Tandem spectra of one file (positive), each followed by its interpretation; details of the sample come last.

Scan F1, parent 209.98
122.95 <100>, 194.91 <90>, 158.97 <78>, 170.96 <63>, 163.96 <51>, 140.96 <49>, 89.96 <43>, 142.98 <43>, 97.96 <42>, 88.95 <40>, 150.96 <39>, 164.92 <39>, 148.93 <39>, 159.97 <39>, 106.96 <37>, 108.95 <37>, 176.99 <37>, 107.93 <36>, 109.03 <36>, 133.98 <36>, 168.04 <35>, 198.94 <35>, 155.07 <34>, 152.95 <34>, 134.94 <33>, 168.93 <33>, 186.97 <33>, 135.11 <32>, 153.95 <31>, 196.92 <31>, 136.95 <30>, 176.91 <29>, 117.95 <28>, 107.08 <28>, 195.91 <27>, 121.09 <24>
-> Reads as inorganic or metal-containing ion. RT 5.3 min.

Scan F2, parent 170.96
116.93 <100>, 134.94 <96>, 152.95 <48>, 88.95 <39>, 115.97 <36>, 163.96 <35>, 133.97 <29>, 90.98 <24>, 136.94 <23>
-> Reads as inorganic or metal-containing ion. RT 5.2 min.

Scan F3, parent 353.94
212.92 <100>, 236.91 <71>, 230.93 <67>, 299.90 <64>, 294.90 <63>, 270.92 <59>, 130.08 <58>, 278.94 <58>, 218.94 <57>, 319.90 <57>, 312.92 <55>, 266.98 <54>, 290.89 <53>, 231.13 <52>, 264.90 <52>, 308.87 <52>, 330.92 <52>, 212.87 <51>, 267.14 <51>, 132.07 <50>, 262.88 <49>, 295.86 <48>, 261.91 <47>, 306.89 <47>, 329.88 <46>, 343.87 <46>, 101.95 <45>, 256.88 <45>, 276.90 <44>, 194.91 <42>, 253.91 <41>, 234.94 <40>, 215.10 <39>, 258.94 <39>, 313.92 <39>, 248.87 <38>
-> Reads as inorganic or metal-containing ion. RT 5.2 min.

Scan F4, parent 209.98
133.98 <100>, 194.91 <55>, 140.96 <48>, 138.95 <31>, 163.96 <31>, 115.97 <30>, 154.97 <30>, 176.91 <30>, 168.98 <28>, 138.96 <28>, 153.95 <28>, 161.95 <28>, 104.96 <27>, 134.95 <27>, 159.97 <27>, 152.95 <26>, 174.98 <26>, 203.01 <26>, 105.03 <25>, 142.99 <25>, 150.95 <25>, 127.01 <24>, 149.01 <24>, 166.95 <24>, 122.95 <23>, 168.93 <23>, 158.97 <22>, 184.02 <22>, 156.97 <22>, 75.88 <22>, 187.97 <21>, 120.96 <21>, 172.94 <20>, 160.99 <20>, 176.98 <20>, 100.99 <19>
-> Reads as inorganic or metal-containing ion. RT 5.2 min.

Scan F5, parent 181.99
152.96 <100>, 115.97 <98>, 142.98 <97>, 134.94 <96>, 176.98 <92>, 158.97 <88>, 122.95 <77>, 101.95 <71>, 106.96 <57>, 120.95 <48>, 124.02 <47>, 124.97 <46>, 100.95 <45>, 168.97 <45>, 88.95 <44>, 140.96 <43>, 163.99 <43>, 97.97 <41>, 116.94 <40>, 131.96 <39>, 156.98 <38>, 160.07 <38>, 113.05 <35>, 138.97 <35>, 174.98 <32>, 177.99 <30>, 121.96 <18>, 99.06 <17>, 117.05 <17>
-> Reads as inorganic or metal-containing ion. RT 5.2 min.

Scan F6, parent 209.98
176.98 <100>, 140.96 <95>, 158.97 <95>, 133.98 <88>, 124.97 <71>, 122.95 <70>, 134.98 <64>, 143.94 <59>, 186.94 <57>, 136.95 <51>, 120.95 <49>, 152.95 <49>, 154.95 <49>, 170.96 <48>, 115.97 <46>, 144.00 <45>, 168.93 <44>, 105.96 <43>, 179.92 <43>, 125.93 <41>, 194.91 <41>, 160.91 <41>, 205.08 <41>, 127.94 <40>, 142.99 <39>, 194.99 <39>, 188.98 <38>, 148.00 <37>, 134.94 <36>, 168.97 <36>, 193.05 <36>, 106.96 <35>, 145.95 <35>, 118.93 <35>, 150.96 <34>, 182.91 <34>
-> Reads as inorganic or metal-containing ion. RT 5.2 min.

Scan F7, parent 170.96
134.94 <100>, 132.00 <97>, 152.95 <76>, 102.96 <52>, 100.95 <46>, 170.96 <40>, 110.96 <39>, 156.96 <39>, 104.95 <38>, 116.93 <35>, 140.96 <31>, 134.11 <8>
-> Reads as inorganic or metal-containing ion. RT 5.2 min.

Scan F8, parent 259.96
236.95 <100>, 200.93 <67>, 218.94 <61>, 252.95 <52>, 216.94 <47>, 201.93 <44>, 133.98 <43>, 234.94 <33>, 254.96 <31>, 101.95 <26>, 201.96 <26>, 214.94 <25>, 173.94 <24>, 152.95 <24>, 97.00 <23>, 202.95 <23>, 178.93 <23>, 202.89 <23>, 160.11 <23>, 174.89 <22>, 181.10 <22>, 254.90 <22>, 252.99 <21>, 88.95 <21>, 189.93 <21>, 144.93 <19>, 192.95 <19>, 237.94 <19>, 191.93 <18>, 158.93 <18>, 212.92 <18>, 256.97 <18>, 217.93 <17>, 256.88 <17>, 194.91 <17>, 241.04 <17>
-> Reads as inorganic or metal-containing ion. RT 5.1 min.

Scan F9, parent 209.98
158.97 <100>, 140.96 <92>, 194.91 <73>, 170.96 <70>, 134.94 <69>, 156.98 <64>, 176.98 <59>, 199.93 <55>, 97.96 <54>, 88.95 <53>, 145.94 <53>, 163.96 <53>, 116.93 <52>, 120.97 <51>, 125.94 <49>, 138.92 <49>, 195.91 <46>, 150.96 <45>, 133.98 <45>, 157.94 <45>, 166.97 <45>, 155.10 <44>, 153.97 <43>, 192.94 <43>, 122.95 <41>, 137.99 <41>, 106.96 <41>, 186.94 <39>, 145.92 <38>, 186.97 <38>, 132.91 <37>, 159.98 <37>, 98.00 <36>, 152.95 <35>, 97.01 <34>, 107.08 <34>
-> Reads as inorganic or metal-containing ion. RT 5.3 min.

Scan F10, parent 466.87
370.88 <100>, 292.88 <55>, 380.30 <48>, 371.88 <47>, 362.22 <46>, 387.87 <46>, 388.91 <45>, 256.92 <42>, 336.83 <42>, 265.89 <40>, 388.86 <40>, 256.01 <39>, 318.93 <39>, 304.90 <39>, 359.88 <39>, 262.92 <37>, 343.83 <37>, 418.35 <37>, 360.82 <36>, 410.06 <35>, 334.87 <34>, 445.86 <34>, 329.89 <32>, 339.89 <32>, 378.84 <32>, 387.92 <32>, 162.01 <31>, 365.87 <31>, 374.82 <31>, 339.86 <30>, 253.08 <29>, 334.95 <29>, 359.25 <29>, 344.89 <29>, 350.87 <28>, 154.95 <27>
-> Reads as inorganic or metal-containing ion. RT 5.3 min.

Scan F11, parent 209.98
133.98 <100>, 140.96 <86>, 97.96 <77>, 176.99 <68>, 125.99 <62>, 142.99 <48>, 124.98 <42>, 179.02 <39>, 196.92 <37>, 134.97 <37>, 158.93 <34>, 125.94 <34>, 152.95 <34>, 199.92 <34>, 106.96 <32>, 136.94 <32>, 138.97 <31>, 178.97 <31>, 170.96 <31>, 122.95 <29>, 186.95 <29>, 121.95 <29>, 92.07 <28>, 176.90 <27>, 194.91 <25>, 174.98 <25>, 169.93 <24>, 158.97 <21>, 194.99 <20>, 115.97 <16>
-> Reads as inorganic or metal-containing ion. RT 5.1 min.

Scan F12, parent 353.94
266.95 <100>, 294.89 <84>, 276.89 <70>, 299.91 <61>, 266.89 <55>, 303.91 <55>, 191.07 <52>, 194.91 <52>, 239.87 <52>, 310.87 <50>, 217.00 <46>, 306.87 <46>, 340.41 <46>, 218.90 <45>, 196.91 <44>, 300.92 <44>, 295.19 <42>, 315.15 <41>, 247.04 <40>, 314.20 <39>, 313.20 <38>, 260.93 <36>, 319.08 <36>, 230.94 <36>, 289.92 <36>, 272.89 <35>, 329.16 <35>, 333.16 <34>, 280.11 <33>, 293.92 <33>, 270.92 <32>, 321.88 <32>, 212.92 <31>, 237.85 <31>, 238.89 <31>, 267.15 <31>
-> Reads as inorganic or metal-containing ion. RT 5.3 min.

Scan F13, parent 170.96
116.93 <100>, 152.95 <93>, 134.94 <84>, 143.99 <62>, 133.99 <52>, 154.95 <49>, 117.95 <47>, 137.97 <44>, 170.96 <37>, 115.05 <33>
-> Reads as inorganic or metal-containing ion. RT 5.2 min.

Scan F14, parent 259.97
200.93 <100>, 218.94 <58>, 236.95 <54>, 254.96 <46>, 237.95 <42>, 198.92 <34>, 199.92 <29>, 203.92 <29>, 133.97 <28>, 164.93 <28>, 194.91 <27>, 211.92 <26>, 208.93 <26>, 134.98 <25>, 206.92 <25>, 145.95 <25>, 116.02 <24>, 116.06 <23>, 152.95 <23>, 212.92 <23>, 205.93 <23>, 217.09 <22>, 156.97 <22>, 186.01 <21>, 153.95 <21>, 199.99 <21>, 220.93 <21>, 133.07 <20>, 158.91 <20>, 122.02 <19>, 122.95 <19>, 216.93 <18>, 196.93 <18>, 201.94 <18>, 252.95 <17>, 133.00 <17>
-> Reads as inorganic or metal-containing ion. RT 5.4 min.

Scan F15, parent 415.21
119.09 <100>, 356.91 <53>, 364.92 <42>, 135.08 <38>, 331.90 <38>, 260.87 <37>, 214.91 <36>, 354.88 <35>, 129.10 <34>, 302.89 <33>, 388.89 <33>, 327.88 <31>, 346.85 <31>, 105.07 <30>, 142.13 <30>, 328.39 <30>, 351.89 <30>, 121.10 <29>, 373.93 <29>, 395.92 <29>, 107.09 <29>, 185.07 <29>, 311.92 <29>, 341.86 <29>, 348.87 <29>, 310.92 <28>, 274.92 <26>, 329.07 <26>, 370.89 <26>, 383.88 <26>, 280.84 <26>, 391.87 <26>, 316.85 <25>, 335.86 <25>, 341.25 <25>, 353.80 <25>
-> Tentative composition C24H31O6+. A better scan would help confirm this. RT 5.4 min.

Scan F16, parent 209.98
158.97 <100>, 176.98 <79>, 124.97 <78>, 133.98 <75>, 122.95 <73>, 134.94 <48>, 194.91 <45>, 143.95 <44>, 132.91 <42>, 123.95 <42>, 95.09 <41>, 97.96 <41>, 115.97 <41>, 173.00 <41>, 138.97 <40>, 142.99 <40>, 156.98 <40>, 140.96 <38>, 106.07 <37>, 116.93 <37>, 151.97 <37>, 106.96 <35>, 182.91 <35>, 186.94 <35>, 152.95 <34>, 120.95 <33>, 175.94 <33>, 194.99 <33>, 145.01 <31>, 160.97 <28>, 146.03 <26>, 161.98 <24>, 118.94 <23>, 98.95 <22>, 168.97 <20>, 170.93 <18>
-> Reads as inorganic or metal-containing ion. RT 5.2 min.

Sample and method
Organism: Homo sapiens
Instrument: maXis
Sample: extract: ethyl acetate then methanol; method: maXis qTOF, positive mode; material: sputum; clinical group: cystic fibrosis
Data set: 4y longitudinal
